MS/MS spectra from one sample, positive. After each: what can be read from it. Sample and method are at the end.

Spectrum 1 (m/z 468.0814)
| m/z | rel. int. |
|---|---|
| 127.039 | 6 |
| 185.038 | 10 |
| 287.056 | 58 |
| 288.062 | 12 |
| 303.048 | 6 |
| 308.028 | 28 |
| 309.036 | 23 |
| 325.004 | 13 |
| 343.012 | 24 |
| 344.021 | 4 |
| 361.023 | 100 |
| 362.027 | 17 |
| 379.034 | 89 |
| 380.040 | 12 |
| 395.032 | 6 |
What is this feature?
Ranked ion formulas (unconfirmed): C22H20ClNNaO7+, score 0.10. RT 4.0 min.

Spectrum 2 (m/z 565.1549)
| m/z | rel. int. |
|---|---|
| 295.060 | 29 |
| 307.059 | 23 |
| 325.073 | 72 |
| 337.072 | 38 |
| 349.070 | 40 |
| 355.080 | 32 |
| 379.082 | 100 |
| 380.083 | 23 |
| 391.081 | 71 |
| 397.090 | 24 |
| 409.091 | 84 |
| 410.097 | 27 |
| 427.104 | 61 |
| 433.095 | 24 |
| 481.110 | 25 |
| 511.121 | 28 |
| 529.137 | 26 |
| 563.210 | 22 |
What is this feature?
Ion formula C26H29O14+; adduct and structure open. RT 3.5 min.

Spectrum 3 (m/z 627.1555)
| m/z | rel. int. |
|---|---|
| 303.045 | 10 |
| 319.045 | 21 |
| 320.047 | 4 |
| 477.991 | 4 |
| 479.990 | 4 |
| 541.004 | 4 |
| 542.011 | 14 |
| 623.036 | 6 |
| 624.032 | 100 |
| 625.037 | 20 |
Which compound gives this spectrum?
Ion formula C27H31O17+; adduct and structure open. Much of the strong signal is not assigned to this ion. RT 3.5 min.

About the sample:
Source given for the study: food metagenome
Instrument: maXis
Method: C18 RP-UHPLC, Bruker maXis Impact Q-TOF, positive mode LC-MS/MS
Material: food and beverage
Extract: ethanol
Data set: Global Foodomics dataset 3500
Repository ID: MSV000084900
